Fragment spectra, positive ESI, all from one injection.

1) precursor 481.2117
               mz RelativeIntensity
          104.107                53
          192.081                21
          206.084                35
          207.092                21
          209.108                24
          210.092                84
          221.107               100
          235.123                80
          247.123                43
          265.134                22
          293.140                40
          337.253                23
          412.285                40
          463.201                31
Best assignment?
Neutral losses: H2O to 463.201. Low-mass fragments fit 104.107 C5H14NO+. Candidate ion formulas, none certain: C22H33N4O6S+ 0.31. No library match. Retention time: 3.9 min.

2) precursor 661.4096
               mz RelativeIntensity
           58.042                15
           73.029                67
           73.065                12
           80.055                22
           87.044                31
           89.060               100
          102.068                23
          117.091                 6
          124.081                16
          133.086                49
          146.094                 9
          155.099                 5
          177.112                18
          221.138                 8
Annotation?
Low-mass fragments fit 133.086 C6H13O3+, 89.060 C4H9O2+, 87.044 C4H7O2+, 73.065 C4H9O+, 73.029 C3H5O2+. No formula scored well. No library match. Retention time: 3.9 min.

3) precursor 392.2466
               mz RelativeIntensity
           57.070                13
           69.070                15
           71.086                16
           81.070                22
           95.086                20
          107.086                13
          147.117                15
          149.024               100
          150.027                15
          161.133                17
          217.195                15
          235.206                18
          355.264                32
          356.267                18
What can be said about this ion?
Low-mass fragments fit 161.133 C12H17+, 147.117 C11H15+, 95.086 C7H11+, 81.070 C6H9+, 71.086 C5H11+. No formula scored well. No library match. Retention time: 4.0 min.

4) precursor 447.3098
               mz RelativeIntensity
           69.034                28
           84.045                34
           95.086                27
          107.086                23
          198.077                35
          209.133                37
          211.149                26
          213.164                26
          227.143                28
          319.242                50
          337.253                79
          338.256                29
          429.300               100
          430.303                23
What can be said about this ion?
Neutral losses: H2O to 429.300. Likely formula C27H46O7 ([M+H-2H2O]+, ion C27H43O5+). Likely class: Steroids and steroid derivatives. Confidence 0.82. Retention time: 4.1 min.
Chance of each structure for C27H46O7 [M+H-2H2O]+: CC(CCC(=O)OCC(O)CO)C1CCC2C3C(O)CC4CC(O)CCC4(C)C3CC(O)C12C (in silico), p=0.11 | CC(CCC(=O)OC(CO)CO)C1CCC2C3C(O)CC4CC(O)CCC4(C)C3CC(O)C12C (in silico), p=0.03 | none of these, p=0.86

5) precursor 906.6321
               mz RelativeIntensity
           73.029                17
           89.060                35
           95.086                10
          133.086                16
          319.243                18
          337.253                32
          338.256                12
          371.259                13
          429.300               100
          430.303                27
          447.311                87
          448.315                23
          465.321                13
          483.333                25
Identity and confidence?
Low-mass fragments fit 133.086 C6H13O3+, 95.086 C7H11+, 89.060 C4H9O2+, 73.029 C3H5O2+. No formula scored well. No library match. Retention time: 4.1 min.

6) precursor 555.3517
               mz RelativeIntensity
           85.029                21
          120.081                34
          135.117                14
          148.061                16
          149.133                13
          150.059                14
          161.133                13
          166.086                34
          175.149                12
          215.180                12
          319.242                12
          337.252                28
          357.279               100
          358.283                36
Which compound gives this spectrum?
Low-mass fragments fit 161.133 C12H17+, 148.061 C5H10NO4+, 135.117 C10H15+, 120.081 C8H10N+, 85.029 C4H5O2+. No formula scored well. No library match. Retention time: 4.2 min.

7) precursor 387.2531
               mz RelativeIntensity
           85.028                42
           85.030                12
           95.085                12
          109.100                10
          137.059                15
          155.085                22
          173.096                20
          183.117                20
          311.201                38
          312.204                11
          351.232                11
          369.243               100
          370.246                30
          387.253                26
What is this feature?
Neutral losses: H2O to 369.243, 2 H2O to 351.232. Likely formula C24H34O4 ([M+H]+, ion C24H35O4+). This scan alone may not settle the call. Confidence 0.82. Retention time: 4.4 min.
Chance of each structure for C24H34O4 [M+H]+: CC(CCC(=O)O)C1CCC2C3C(=O)C=C4C=C(O)CCC4(C)C3CCC12C, p=0.08 | Proligestone, CCC1OC2(C(C)=O)CCC3(O1)C1CCC4=CC(=O)CCC4(C)C1CCC23C, p=0.07 | 12alpha-hydroxy-3-oxochola-4,6-dien-24-oate, CC(CCC(=O)O)C1CCC2C3C=CC4=CC(=O)CCC4(C)C3CC(O)C12C, p=0.05 | 1,7-Dioxo-5beta-chol-2-en-24-oic acid, CC(CCC(=O)O)C1CCC2C3C(=O)CC4CC=CC(=O)C4(C)C3CCC12C, p=0.04 | none of these, p=0.76

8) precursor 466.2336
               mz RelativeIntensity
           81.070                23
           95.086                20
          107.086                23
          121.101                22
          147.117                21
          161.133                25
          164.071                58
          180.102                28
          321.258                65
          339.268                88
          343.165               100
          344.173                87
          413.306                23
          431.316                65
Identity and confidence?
Low-mass fragments fit 161.133 C12H17+, 147.117 C11H15+, 121.101 C9H13+, 107.086 C8H11+, 81.070 C6H9+. No formula scored well. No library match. Retention time: 4.5 min.

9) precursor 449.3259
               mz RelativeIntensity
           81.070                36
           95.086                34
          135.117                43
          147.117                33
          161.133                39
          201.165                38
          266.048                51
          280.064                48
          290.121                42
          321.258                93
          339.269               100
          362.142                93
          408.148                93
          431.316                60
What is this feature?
Neutral losses: H2O to 431.316. Ion formula probably C27H45O5+. Confidence 0.80. Retention time: 4.6 min.

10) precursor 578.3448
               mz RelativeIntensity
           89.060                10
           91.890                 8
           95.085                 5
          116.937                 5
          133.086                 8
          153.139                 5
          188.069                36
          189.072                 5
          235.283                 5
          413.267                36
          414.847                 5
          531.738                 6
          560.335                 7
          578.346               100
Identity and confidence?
Neutral losses: H2O to 560.335. Likely Phe-CA, CC(CCC(=O)NC(Cc1ccccc1)C(=O)O)C1CCC2C3C(O)CC4CC(O)CCC4(C)C3CC(O)C12C or a close isomer (C33H49NO6, [M+Na]+). Likely class: Steroids and steroid derivatives. Confidence 0.73. Retention time: 4.6 min.
Chance of each structure for C33H49NO6 [M+Na]+: Phe-CA, CC(CCC(=O)NC(Cc1ccccc1)C(=O)O)C1CCC2C3C(O)CC4CC(O)CCC4(C)C3CC(O)C12C, p=0.13 | CC(CCC(=O)NCC(=O)OCc1ccccc1)C1CCC2C3C(O)CC4CC(O)CCC4(C)C3CC(O)C12C, p=0.04 | none of these, p=0.83

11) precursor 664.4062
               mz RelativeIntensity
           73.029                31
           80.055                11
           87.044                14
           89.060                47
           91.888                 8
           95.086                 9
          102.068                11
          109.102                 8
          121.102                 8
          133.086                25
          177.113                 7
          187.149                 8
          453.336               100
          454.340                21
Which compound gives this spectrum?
Ion formula probably C36H58NO10+. Confidence 0.54. Retention time: 4.6 min.
Chance of each structure for C36H54O10 [M+NH4]+: CC1(C)CCC2(C(=O)O)CCC3(C)C(=CCC4C5(C)CCC(OC6OC(C(=O)O)C(O)C(O)C6O)C(C)(C=O)C5CCC43C)C2C1, p=0.17 | CC1(C)CCC2(C(=O)O)CCC3(C)C(=CCC4C5(C)CCC(OC(=O)C6OC(O)C(O)C(O)C6O)C(C)(C=O)C5CCC43C)C2C1, p=0.11 | CC1(C(=O)O)CCC2(C)CCC3(C)C(=CC(=O)C4C5(C)CCC(OC6OC(C(=O)O)C(O)C(O)C6O)C(C)(C)C5CCC43C)C2C1, p=0.08 | none of these, p=0.64

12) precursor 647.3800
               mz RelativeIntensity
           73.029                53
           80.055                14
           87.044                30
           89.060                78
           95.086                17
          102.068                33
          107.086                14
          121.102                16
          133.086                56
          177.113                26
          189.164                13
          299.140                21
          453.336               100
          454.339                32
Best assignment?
Tentatively CC1(C(=O)O)CCC2(C)CCC3(C)C(=CC(=O)C4C5(C)CCC(OC6OC(C(=O)O)C(O)C(O)C6O)C(C)(C)C5CCC43C)C2C1 or a related isomer (C36H54O10, [M+H]+). Confidence 0.55. Retention time: 4.6 min.
Chance of each structure for C36H54O10 [M+H]+: CC1(C(=O)O)CCC2(C)CCC3(C)C(=CC(=O)C4C5(C)CCC(OC6OC(C(=O)O)C(O)C(O)C6O)C(C)(C)C5CCC43C)C2C1, p=0.37 | CC1(C(=O)O)CCC2(C)CCC3(C)C(=CC(=O)C4C5(C)CCC(OC(=O)C(O)C(O)C(O)C(O)C=O)C(C)(C)C5CCC43C)C2C1, p=0.03 | none of these, p=0.60

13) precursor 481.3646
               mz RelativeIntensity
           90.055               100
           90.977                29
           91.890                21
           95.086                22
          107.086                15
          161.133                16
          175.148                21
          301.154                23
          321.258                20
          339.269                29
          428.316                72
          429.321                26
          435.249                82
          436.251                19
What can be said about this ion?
Low-mass fragments fit 161.133 C12H17+, 107.086 C8H11+, 95.086 C7H11+, 90.055 C3H8NO2+. No formula scored well. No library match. Retention time: 4.7 min.

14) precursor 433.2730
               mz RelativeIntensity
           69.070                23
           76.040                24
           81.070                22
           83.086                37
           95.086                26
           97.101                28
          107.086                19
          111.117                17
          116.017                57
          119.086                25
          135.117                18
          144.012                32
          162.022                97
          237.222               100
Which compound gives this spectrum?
Ion formula probably C21H41N2O5S+. Confidence 0.69. Retention time: 4.7 min.
Chance of each structure for C21H40N2O5S [M+H]+: CCCCCCCCCCCCCC(O)CC(=O)NC(CS)C(=O)NCC(=O)O (in silico), p=0.18 | none of these, p=0.82

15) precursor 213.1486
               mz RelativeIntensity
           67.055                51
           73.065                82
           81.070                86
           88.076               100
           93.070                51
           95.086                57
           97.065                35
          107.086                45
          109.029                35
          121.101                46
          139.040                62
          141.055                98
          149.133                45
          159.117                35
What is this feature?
Neutral losses: 3 H2O to 159.117, CH2O2 + H2O to 149.133. Low-mass fragments fit 141.055 C7H9O3+, 95.086 C7H11+, 81.070 C6H9+, 73.065 C4H9O+, 67.055 C5H7+. No formula scored well. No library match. Retention time: 4.9 min.

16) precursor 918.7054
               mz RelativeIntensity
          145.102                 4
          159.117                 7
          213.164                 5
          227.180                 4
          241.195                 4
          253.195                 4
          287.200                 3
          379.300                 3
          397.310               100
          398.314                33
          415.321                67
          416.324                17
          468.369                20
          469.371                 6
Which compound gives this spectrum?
Tentatively trihydroxycholestanoic acid, CC(CCCC(C)C1CCC2C3C(O)CC4CC(O)CCC4(C)C3CC(O)C12C)C(=O)O or a related isomer (C27H46O5, [2M+NH4]+). Likely class: Steroids and steroid derivatives. This ion alone may not settle the call. Confidence 0.67. Retention time: 5.0 min.

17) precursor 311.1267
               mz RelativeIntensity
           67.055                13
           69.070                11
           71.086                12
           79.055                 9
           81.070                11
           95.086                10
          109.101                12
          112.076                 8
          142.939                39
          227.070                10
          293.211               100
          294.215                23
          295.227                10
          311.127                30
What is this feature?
Low-mass fragments fit 109.101 C8H13+, 81.070 C6H9+, 71.086 C5H11+, 69.070 C5H9+, 67.055 C5H7+. No formula scored well. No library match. Retention time: 5.2 min.

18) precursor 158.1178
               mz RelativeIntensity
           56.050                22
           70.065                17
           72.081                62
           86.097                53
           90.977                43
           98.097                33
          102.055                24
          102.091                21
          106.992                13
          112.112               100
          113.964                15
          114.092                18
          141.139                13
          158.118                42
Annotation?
Neutral losses: CH2O2 to 112.112, C4H8 to 102.055, C2H4O2 to 98.097. Likely formula C8H15NO2 ([M+H]+, ion C8H16NO2+). Confidence 0.80. Retention time: 5.2 min.

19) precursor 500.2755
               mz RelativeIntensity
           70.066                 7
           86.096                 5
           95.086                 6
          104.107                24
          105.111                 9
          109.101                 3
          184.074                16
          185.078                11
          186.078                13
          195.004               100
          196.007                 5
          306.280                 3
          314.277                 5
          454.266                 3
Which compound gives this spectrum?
Tentatively GP-NAE 18:2, CCCCCC=CCC=CCCCCCCCC(=O)NCCOP(=O)(O)OCC(O)CO or a related isomer (C23H44NO7P, [M+Na]+). Likely class: Glycerophospholipids. This ion alone may not settle the call. Confidence 0.56. Retention time: 5.2 min.

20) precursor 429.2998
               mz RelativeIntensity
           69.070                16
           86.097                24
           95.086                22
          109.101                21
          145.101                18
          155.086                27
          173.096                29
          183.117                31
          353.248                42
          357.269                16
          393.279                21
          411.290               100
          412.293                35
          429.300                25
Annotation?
Neutral losses: H2O to 411.290, 2 H2O to 393.279. Low-mass fragments fit 155.086 C12H11+, 145.101 C11H13+, 109.101 C8H13+, 95.086 C7H11+, 86.097 C5H12N+. No formula scored well. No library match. Retention time: 5.2 min.

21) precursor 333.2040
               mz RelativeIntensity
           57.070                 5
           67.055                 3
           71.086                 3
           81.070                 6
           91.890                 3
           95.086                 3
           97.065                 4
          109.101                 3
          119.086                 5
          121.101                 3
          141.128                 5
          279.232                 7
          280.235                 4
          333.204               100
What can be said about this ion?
Ion formula probably C18H30NaO4+. This ion alone may not settle the call. Confidence 0.85. Retention time: 5.3 min.

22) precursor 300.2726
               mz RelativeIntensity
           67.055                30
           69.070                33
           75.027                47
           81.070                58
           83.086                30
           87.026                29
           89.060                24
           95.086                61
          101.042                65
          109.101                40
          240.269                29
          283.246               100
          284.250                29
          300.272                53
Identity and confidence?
Neutral losses: NH3 to 283.246. Likely formula C18H37NS ([M+H]+, ion C18H38NS+). Confidence 0.85. Retention time: 5.5 min.

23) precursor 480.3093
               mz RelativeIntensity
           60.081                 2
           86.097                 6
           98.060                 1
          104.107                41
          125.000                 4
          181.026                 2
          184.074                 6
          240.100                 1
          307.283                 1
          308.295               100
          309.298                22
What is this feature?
Tentatively GP-NAE 18:1, CCCCCCCCC=CCCCCCCCC(=O)NCCOP(=O)(O)OCC(O)CO or a related isomer (C23H46NO7P, [M+H]+). Likely class: Glycerophospholipids. Confidence 0.61. Retention time: 5.5 min.
Chance of each structure for C23H46NO7P [M+H]+: GP-NAE 18:1, CCCCCCCCC=CCCCCCCCC(=O)NCCOP(=O)(O)OCC(O)CO, p=0.61 | none of these, p=0.39

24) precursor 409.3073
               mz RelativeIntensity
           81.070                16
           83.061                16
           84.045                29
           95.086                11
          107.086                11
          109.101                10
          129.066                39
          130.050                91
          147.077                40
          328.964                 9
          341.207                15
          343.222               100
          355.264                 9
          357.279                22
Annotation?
Ion formula probably C23H41N2O4+. Likely class: Carboxylic acids and derivatives. Confidence 0.80. Retention time: 5.5 min.

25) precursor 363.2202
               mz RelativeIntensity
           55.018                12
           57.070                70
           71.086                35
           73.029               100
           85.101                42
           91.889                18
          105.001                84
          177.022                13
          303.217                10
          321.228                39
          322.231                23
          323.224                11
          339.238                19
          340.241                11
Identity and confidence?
Low-mass fragments fit 85.101 C6H13+, 73.029 C3H5O2+, 71.086 C5H11+, 57.070 C4H9+, 55.018 C3H3O+. Candidate ion formulas, none certain: C18H35O5S+ 0.79. If right, neutral C18H34O5S, [M+H]+. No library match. Retention time: 5.6 min.

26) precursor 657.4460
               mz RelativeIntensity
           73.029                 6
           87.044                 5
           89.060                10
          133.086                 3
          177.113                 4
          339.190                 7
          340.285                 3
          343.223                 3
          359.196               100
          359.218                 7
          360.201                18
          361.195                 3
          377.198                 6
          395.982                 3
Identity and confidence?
Low-mass fragments fit 89.060 C4H9O2+, 73.029 C3H5O2+. No formula scored well. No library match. Retention time: 5.6 min.

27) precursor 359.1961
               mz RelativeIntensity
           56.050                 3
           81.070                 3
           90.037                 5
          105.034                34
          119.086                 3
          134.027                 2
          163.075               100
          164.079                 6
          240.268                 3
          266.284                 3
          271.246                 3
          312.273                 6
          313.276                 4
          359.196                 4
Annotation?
Candidate ion formulas, none certain: C20H27N2O4+ 0.12. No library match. Retention time: 5.6 min.

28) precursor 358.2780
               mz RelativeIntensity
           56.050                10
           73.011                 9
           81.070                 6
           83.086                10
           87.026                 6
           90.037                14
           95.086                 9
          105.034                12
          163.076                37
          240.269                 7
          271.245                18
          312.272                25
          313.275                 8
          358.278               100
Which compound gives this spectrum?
Neutral losses: CH2O2 to 312.272. Ion formula probably C20H40NO2S+. Confidence 0.84. Retention time: 5.6 min.

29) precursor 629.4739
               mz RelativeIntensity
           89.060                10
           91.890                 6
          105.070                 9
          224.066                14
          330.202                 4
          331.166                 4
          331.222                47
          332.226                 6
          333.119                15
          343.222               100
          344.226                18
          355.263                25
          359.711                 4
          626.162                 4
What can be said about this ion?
Low-mass fragments fit 105.070 C8H9+, 89.060 C4H9O2+. No formula scored well. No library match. Retention time: 5.6 min.

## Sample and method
Organism: Homo sapiens
Acquired on: Q Exactive
Preparation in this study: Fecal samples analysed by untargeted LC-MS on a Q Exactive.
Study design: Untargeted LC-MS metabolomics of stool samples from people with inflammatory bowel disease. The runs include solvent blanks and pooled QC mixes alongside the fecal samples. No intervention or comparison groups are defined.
Clinical group: inflammatory bowel disease
Material: feces
Data set: IBD Stool Samples Metabolomics
